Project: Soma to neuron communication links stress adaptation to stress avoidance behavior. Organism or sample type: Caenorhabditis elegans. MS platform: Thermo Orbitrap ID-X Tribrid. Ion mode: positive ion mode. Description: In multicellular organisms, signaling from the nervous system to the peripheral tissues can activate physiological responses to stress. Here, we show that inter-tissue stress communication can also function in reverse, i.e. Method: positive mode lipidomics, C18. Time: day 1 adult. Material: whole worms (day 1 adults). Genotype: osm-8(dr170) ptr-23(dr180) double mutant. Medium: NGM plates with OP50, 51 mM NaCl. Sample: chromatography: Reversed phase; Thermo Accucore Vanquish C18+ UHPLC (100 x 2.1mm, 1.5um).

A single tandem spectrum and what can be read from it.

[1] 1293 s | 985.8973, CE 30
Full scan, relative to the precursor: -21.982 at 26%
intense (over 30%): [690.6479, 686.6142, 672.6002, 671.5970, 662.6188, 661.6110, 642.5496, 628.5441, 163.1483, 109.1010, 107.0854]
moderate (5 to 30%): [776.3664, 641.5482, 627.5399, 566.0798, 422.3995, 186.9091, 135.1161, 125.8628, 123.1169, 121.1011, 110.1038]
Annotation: Ion formula probably C63H118NO6+.
